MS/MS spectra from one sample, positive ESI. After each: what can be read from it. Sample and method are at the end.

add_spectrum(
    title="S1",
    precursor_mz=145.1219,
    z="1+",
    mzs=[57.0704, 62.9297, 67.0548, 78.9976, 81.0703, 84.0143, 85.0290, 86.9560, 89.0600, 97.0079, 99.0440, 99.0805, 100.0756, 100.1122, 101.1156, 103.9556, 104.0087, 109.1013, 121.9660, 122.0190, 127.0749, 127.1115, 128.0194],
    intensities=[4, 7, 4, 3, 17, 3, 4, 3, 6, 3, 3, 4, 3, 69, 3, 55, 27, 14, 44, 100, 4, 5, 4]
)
C8H17O2+; most likely C8H16O2 as [M+H]+. No structure assigned. Some main peaks are unassigned, so the spectrum may be mixed. Eluted at 7.8 min.

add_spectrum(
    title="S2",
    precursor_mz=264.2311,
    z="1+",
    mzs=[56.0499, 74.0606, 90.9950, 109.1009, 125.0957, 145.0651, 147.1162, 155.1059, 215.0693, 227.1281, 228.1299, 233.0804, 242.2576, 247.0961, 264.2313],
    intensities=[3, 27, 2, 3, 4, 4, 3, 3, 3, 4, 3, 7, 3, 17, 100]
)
Tentatively Victoxinine, C=C1C2CN(CCO)CC3C2C(C(C)C)CCC13C (C17H29NO, [M+H]+). Eluted at 7.8 min.

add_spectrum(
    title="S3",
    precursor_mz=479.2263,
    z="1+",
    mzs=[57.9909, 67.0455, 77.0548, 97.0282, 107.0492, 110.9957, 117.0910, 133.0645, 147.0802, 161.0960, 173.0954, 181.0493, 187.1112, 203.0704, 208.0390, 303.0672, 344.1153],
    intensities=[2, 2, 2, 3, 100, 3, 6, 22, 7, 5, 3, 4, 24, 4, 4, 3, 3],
    ion=["", "", "", "", "C7H7O+", "", "C6H13O2+", "C9H9O+", "C10H11O+", "C11H13O+", "", "C9H9O4+", "C13H15O+", "", "", "", ""]
)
Tentatively OCC1OC(OC(CCc2ccc(O)cc2)CC(O)CCc2ccc(O)cc2)C(O)C(O)C1O or a related isomer (C25H34O9, [M+H]+). Confidence 0.59. Eluted at 7.8 min.
Possible structures for C25H34O9 [M+H]+ (probability): OCC1OC(OC(CCc2ccc(O)cc2)CC(O)CCc2ccc(O)cc2)C(O)C(O)C1O (59%) | OCC1OC(OC(CCCCc2ccc(O)c(O)c2)CCc2ccc(O)cc2)C(O)C(O)C1O (5%) | something else (36%)

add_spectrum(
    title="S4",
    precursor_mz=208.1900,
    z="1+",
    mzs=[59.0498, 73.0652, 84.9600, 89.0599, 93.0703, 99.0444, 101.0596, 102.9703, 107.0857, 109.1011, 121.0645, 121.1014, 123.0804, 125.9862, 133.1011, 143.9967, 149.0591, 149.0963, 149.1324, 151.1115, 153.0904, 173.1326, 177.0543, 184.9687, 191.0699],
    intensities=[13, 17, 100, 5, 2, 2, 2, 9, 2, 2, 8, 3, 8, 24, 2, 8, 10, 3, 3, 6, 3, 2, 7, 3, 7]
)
Tentative composition C10H26NO3+. This scan alone may not settle the call. Some main peaks are unassigned, so the spectrum may be mixed. Eluted at 7.8 min.

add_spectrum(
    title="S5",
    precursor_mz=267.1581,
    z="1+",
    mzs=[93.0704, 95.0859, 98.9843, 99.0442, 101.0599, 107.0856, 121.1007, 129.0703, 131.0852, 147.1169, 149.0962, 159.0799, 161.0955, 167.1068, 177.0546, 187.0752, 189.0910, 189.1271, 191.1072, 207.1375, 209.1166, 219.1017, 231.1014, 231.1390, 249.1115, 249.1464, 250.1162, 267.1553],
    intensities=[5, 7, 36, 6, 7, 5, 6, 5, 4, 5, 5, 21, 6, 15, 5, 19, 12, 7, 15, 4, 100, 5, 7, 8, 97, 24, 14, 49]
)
Composition C15H23O4+; not identified further. Eluted at 7.9 min.

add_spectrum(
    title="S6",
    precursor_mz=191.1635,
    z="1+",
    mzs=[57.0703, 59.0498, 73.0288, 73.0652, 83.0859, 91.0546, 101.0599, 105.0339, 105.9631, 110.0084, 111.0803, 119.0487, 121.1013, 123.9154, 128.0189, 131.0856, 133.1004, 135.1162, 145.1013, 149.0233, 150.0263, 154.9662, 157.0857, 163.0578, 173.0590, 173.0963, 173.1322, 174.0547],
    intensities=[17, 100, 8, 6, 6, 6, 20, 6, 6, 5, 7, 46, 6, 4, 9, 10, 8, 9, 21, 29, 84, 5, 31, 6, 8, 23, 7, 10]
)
Tentative composition C10H23O3+. Some main peaks are unassigned, so the spectrum may be mixed. Eluted at 7.8 min.

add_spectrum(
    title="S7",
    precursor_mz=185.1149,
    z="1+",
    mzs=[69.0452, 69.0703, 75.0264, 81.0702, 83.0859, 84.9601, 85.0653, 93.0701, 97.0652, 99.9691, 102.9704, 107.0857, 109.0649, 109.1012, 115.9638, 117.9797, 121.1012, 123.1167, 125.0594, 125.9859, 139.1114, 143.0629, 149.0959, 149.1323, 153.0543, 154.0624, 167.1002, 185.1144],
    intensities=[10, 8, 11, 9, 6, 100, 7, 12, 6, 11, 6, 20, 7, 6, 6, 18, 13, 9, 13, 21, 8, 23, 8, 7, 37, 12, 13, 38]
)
By mass alone: 109.0649 C7H9O+. Eluted at 7.8 min.

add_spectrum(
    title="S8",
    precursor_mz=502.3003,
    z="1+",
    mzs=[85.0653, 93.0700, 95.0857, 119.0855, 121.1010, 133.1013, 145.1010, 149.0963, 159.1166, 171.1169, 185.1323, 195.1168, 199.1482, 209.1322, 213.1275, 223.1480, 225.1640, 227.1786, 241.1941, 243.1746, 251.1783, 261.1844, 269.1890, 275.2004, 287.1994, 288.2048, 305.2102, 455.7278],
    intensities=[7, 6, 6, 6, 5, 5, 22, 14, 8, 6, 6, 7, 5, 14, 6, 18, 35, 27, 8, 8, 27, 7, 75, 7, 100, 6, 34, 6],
    ion=["C5H9O+", "C7H9+", "C7H11+", "C9H11+", "C9H13+", "C10H13+", "C11H13+", "C10H13O+", "C12H15+", "C13H15+", "C14H17+", "C15H15+", "C15H19+", "C16H17+", "C15H17O+", "C17H19+", "C17H21+", "C17H23+", "C18H25+", "C17H23O+", "C19H23+", "C17H25O2+", "C19H25O+", "C18H27O2+", "", "", "C19H29O3+ (C6H15NO6 lost)", ""]
)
Tentative composition C25H44NO9+. This scan alone may not settle the call. Confidence 0.64. Eluted at 7.9 min.

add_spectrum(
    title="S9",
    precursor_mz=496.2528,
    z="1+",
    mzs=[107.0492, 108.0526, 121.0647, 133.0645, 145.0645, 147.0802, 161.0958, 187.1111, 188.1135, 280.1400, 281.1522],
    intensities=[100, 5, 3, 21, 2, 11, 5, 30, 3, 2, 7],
    ion=["C7H7O+", "", "", "C9H9O+", "", "C10H11O+", "C11H13O+", "C13H15O+", "", "", ""]
)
Tentatively OCC1OC(OC(CCc2ccc(O)cc2)CC(O)CCc2ccc(O)cc2)C(O)C(O)C1O or a related isomer (C25H34O9, [M+NH4]+). Confidence 0.52. Eluted at 7.8 min.
Possible structures for C25H34O9 [M+NH4]+ (probability): OCC1OC(OC(CCc2ccc(O)cc2)CC(O)CCc2ccc(O)cc2)C(O)C(O)C1O (52%) | OCC1OC(OC(CCc2ccc(O)cc2)C(O)CCCc2ccc(O)cc2)C(O)C(O)C1O (6%) | something else (42%)

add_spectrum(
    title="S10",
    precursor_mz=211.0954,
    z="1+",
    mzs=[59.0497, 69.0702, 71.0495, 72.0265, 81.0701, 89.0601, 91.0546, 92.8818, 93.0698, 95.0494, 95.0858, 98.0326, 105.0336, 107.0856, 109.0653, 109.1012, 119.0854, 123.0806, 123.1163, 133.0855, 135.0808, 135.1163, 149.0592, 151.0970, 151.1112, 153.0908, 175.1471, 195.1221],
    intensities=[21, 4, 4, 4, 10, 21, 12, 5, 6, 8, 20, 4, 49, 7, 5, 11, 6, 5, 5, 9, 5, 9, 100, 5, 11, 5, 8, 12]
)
Candidate ion formulas, none certain: C11H15O4+ 0.79. Assuming C11H15O4+: fragments: 153.0908 C9H13O2+, 149.0592 C9H9O2+, 135.0808 C9H11O+, 123.1163 C9H15+, 123.0806 C8H11O+, 119.0854 C9H11+, 109.1012 C8H13+, 109.0653 C7H9O+, 107.0856 C8H11+, 105.0336 C7H5O+, 95.0858 C7H11+, 95.0494 C6H7O+, 93.0698 C7H9+, 91.0546 C7H7+, 89.0601 C4H9O2+, 81.0701 C6H9+, 71.0495 C4H7O+, 69.0702 C5H9+, 59.0497 C3H7O+. Eluted at 7.8 min.

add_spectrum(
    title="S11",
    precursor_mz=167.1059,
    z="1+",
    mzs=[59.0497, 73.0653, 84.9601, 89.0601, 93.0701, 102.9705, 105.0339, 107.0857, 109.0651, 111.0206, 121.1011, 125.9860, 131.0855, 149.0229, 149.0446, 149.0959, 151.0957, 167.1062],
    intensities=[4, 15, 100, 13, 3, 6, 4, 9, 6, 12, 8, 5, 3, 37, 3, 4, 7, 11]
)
C10H15O2+; most likely C10H14O2 as [M+H]+. No structure assigned. Some main peaks are unassigned, so the spectrum may be mixed. Eluted at 7.8 min.

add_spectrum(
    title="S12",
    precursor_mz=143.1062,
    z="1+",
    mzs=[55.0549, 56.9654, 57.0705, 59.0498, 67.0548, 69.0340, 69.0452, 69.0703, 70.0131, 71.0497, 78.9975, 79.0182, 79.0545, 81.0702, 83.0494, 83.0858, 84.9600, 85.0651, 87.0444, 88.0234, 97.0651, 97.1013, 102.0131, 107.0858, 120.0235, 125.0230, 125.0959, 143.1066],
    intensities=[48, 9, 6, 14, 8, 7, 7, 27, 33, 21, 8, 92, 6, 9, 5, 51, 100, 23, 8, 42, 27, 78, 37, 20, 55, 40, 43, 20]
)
C8H15O2+; most likely C8H14O2 as [M+H]+. No structure assigned. Eluted at 7.9 min.

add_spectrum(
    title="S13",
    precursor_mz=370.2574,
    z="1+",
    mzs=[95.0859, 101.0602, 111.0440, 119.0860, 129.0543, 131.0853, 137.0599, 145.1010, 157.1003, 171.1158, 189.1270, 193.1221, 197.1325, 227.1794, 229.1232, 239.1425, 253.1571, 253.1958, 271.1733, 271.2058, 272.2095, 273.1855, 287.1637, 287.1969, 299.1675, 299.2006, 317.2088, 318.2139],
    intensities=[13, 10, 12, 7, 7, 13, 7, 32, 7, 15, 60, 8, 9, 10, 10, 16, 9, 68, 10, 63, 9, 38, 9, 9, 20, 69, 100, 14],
    ion=["C7H11+", "C5H9O2+", "C6H7O2+", "C9H11+", "C6H9O3+", "C10H11+", "C8H9O2+", "C11H13+", "C12H13+", "C13H15+ (C7H21NO5 lost)", "C13H17O+ (C7H19NO4 lost)", "C12H17O2+ (C8H19NO3 lost)", "C15H17+ (C5H19NO5 lost)", "C17H23+ (C3H13NO5 lost)", "", "C17H19O+ (C3H17NO4 lost)", "C18H21O+ (C2H15NO4 lost)", "C19H25+ (CH11NO5 lost)", "", "C19H27O+ (CH9NO4 lost)", "", "C18H25O2+ (C2H11NO3 lost)", "", "", "", "C20H27O2+ (H9NO3 lost)", "", ""]
)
C20H36NO5+; most likely C20H32O5 as [M+NH4]+. No structure assigned. Confidence 0.98. Eluted at 7.9 min.

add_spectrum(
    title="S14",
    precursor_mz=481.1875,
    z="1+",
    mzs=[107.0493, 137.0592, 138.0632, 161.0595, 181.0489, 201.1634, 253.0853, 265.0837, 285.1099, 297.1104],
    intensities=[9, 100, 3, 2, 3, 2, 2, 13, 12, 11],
    ion=["C7H7O+", "C8H9O2+", "", "", "", "", "", "", "", "C18H17O4+ (C9H12O4 lost)"]
)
Tentative composition C27H29O8+. Confidence 0.86. Eluted at 7.8 min.

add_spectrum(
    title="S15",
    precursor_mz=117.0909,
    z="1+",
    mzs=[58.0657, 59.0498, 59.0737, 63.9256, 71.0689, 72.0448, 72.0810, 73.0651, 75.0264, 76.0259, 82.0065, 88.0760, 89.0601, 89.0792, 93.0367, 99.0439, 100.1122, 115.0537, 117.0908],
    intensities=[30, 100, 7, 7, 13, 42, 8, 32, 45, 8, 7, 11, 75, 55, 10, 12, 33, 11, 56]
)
Tentative composition C6H13O2+. Eluted at 7.9 min.

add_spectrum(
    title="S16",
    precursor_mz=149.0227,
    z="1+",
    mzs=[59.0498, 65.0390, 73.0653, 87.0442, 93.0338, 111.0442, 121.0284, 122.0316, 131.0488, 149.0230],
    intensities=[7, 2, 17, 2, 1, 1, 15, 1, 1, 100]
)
Composition C8H5O3+; not identified further. Eluted at 7.8 min.

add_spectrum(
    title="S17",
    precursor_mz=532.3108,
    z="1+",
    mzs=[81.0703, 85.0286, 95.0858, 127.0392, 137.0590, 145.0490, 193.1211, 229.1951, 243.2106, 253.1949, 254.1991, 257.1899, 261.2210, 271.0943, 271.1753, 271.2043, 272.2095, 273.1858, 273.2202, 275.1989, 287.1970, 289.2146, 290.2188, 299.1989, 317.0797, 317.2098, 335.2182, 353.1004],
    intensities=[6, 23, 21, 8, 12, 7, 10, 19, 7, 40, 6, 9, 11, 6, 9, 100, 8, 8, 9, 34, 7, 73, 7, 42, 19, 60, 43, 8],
    ion=["C6H9+", "C4H5O2+", "C7H11+", "C6H7O3+", "C8H9O2+", "C6H9O4+", "C12H17O2+", "C17H25+", "C18H27+", "C19H25+", "", "C18H25O+", "C18H29O+", "", "", "C19H27O+", "", "C18H25O2+", "C19H29O+", "C18H27O2+", "", "C19H29O2+", "", "", "", "", "", ""]
)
Tentatively CC1(CCOC2OC(CO)C(O)C(O)C2O)CCC23OC2(C1)C(O)CC1C(C)(C(=O)O)CCCC13C or a related isomer (C26H42O10, [M+NH4]+). Confidence 0.59. Eluted at 7.9 min.
Possible structures for C26H42O10 [M+NH4]+ (probability): CC1(CCOC2OC(CO)C(O)C(O)C2O)CCC23OC2(C1)C(O)CC1C(C)(C(=O)O)CCCC13C (20%) | CC1(CCOC2OC(CO)C(O)C(O)C2O)CCC2(O)C(CC(=O)C3C(C)(C(=O)O)CCCC32C)C1 (7%) | CC12CCC3C(CC(O)C4C(C)(C(=O)O)CCCC34C)(C1)OC2COC1OC(CO)C(O)C(O)C1O (6%) | something else (67%)

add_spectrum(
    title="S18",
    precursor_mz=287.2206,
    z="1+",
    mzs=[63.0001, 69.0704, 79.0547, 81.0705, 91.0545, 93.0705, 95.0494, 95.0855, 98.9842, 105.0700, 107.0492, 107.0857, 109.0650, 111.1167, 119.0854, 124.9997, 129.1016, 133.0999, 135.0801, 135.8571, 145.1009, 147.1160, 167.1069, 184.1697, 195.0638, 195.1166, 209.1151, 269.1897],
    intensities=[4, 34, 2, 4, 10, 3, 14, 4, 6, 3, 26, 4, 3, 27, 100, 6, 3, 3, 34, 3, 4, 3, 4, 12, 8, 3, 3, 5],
    ion=["", "C5H9+", "", "", "C7H7+ (C9H24O4 lost)", "", "C6H7O+ (C10H24O3 lost)", "", "", "", "C7H7O+ (C9H24O3 lost)", "", "", "C8H15+ (C8H16O4 lost)", "C9H11+ (C7H20O4 lost)", "", "", "", "C9H11O+ (C7H20O3 lost)", "", "", "", "", "", "", "", "", ""]
)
Likely 2,2,4-Trimethyl-1,3-pentadienol diisobutyrate, CC(C)C(=O)OCC(C)(C)C(OC(=O)C(C)C)C(C)C (C16H30O4, [M+H]+). Confidence 0.79. Eluted at 7.8 min.
Possible structures for C16H30O4 [M+H]+ (probability): 2,2,4-Trimethyl-1,3-pentadienol diisobutyrate, CC(C)C(=O)OCC(C)(C)C(OC(=O)C(C)C)C(C)C (79%) | something else (21%)

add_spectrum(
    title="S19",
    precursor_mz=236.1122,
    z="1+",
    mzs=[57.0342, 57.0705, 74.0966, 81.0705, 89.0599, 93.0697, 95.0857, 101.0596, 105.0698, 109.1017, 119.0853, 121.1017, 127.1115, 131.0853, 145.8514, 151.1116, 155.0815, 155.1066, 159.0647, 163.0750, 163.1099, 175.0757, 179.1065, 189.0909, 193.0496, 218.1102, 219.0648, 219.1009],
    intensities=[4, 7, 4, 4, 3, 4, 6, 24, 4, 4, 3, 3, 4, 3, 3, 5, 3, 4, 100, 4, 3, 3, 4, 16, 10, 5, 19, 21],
    ion=["C3H5O+ (C6H13NO5 lost)", "C4H9+ (C5H9NO6 lost)", "", "C6H9+ (C3H9NO6 lost)", "", "", "C7H11+ (C2H7NO6 lost)", "C5H9O2+ (C4H9NO4 lost)", "", "C8H13+ (CH5NO6 lost)", "", "", "", "", "", "", "", "", "C7H11O4+ (C2H7NO2 lost)", "", "", "", "", "", "", "", "", ""]
)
Tentatively triacetin, CC(=O)OCC(COC(C)=O)OC(C)=O (C9H14O6, [M+NH4]+). Confidence 0.67. Eluted at 7.9 min.
Possible structures for C9H14O6 [M+NH4]+ (probability): triacetin, CC(=O)OCC(COC(C)=O)OC(C)=O (67%) | 1,1-diacetyloxypropan-2-yl acetate, CC(=O)OC(C)C(OC(C)=O)OC(C)=O (6%) | something else (27%)

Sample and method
The study covers: Bacteria, Fungi
MS platform: Q Exactive Plus
Material: building material coupon swab
Setting: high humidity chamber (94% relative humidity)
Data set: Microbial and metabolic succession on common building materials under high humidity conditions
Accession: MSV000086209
